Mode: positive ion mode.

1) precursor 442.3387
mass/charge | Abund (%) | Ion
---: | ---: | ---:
81.0705 | 45 | C6H9+
83.0497 | 44 | C5H7O+
89.0602 | 75 | C4H9O2+
93.0704 | 44 | C7H9+
95.0496 | 43 | C6H7O+
95.0860 | 48 | C7H11+
99.0444 | 55 | C5H7O2+
107.0859 | 62 | C8H11+
109.0651 | 34 | C7H9O+
109.1015 | 46 | C8H13+
115.0760 | 32 | C6H11O2+
115.1119 | 47 | C7H15O+
121.1014 | 35 | C9H13+
123.0807 | 38 | C8H11O+
125.0962 | 54 | C8H13O+
133.0861 | 50 | 
149.0597 | 100 | C9H9O2+
163.1117 | 38 | C11H15O+
173.1535 | 37 | C10H21O2+
209.1166 | 34 | C12H17O3+
217.1466 | 34 | C14H19NO+•
227.1308 | 32 | 
Assignment: The ion is C21H48NO8+. Class: Organooxygen compounds. A better scan would help confirm this. Estimated probability 0.92. Eluted at 4.2 min.

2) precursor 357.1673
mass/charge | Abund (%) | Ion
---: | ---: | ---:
81.0704 | 6 | C6H9+
83.0861 | 79 | C6H11+
84.0893 | 6 | 
93.0705 | 8 | C7H9+
95.0860 | 9 | C7H11+
98.9846 | 22 | H4O4P+
99.0445 | 5 | C5H7O2+
101.0965 | 91 | C6H13O+
102.1001 | 6 | 
107.0857 | 6 | C8H11+
109.1014 | 6 | C8H13+
121.1014 | 5 | C9H13+
125.0000 | 12 | C2H6O4P+
133.1010 | 5 | 
138.9791 | 34 | C2H4O5P+
156.9896 | 66 | C2H6O6P+
160.0967 | 21 | 
183.0053 | 37 | C4H8O6P+ (C10H22O2 lost)
201.0157 | 18 | C4H10O7P+ (C10H20O lost)
240.2322 | 8 | 
257.0782 | 100 | C8H18O7P+ (C6H12O lost)
258.0820 | 12 | 
Assignment: Ion C14H30O8P+, likely [M+H]+ of C14H29O8P; structure open. Estimated probability 0.82. Eluted at 4.2 min.

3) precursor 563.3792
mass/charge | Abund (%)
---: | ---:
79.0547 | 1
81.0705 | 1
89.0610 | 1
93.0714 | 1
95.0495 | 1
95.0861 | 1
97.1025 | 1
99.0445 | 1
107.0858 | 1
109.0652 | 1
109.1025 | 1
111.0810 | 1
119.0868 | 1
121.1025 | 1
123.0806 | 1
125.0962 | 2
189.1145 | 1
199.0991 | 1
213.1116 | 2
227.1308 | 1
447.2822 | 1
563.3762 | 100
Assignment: Ion formula probably C27H56NaO10+. Another ion of the same compound would help confirm this. Eluted at 4.2 min.

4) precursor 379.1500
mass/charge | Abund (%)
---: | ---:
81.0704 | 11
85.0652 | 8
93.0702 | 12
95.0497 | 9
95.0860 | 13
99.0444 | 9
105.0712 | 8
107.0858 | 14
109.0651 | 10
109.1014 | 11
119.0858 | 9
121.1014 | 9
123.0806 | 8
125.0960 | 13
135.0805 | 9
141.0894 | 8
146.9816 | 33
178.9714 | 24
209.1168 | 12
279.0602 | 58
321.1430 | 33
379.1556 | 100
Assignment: Low-mass fragments fit 121.1014 C9H13+, 119.0858 C9H11+, 109.1014 C8H13+, 109.0651 C7H9O+, 107.0858 C8H11+, 99.0444 C5H7O2+, 95.0860 C7H11+, 95.0497 C6H7O+, 93.0702 C7H9+, 85.0652 C5H9O+, 81.0704 C6H9+. Eluted at 4.2 min.

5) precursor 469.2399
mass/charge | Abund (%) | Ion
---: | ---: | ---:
81.0705 | 21 | C6H9+
83.0860 | 16 | C6H11+
87.0447 | 21 | C4H7O2+
89.0602 | 20 | C4H9O2+
93.0703 | 19 | C7H9+
95.0495 | 14 | C6H7O+
95.0860 | 21 | C7H11+
97.1016 | 36 | C7H13+
99.0445 | 17 | C5H7O2+
107.0859 | 27 | C8H11+
109.1015 | 13 | C8H13+
119.0857 | 15 | C9H11+
125.0963 | 55 | C8H13O+
133.0649 | 17 | C9H9O+
133.0861 | 13 | 
133.1012 | 32 | 
135.0805 | 15 | C9H11O+
161.0960 | 16 | C11H13O+
189.1145 | 30 | 
225.1106 | 14 | C10H18NaO4+
227.1274 | 23 | C12H19O4+
469.2403 | 100 | C22H38NaO9+ (precursor)
Assignment: Ion C22H38NaO9+, likely [M+Na]+ of C22H38O9; structure open. A better scan would help confirm this. Estimated probability 0.83. Eluted at 4.2 min.

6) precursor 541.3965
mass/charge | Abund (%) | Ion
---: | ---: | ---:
81.0705 | 12 | C6H9+
93.0702 | 12 | C7H9+
95.0859 | 14 | C7H11+
97.0653 | 32 | C6H9O+
97.1016 | 22 | C7H13+
99.0445 | 15 | C5H7O2+
99.0809 | 12 | C6H11O+
107.0859 | 23 | C8H11+
109.0651 | 13 | C7H9O+
109.1015 | 13 | C8H13+
115.0757 | 15 | C6H11O2+
117.0913 | 100 | C6H13O2+
119.0858 | 12 | C9H11+
125.0963 | 38 | C8H13O+
127.1119 | 12 | C8H15O+
139.0752 | 19 | C8H11O2+
143.1066 | 18 | C8H15O2+
149.0960 | 12 | C10H13O+
153.0909 | 12 | C9H13O2+
175.1350 | 28 | 
189.1144 | 14 | 
387.2372 | 29 | 
Assignment: Tentatively PPG (9), CC(O)COC(C)COC(C)COC(C)COC(C)COC(C)COC(C)COC(C)COC(C)CO (C27H56O10, [M+H]+). A better scan would help confirm this. Estimated probability 0.57. Eluted at 4.2 min.
Structure candidates for C27H56O10 [M+H]+, most likely first: PPG (9), CC(O)COC(C)COC(C)COC(C)COC(C)COC(C)COC(C)COC(C)COC(C)CO 0.57 | not listed 0.43

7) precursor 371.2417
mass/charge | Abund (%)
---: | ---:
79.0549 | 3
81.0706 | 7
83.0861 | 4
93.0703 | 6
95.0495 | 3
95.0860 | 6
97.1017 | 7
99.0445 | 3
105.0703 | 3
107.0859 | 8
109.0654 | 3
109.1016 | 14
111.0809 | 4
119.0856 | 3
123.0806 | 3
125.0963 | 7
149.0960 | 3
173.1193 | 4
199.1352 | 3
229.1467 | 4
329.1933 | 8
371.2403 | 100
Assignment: Low-mass fragments fit 125.0963 C8H13O+, 123.0806 C8H11O+, 119.0856 C9H11+, 111.0809 C7H11O+, 109.1016 C8H13+, 109.0654 C7H9O+, 107.0859 C8H11+, 105.0703 C8H9+, 99.0445 C5H7O2+, 97.1017 C7H13+, 95.0860 C7H11+, 95.0495 C6H7O+, 93.0703 C7H9+, 83.0861 C6H11+, 81.0706 C6H9+, 79.0549 C6H7+. Eluted at 4.2 min.

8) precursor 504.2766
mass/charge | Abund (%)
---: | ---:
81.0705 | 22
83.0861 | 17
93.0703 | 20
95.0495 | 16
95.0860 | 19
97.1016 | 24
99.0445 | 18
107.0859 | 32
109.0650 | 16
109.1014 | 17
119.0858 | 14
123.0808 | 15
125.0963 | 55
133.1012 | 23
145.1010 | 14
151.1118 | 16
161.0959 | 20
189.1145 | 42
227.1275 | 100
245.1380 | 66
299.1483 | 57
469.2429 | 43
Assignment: Tentative formulas, best first: C28H42NO5S+ (score 0.63, explains 100%). If C28H42NO5S+: fragment formulas: 469.2429 C28H37O4S+, 299.1483 C19H23OS+, 245.1380 C12H21O5+, 227.1275 C12H19O4+, 161.0959 C11H13O+, 151.1118 C10H15O+, 145.1010 C11H13+, 125.0963 C8H13O+, 123.0808 C8H11O+, 119.0858 C9H11+, 109.1014 C8H13+, 109.0650 C7H9O+, 107.0859 C8H11+, 99.0445 C5H7O2+, 97.1016 C7H13+, 95.0860 C7H11+, 95.0495 C6H7O+, 93.0703 C7H9+, 83.0861 C6H11+, 81.0705 C6H9+. Eluted at 4.2 min.

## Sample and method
Listed for the study as a whole: Homo sapiens, environmental samples
Instrument: Orbitrap (Q-Exactive)
Study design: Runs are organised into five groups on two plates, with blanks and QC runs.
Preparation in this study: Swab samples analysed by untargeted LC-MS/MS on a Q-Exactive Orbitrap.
Material: swab
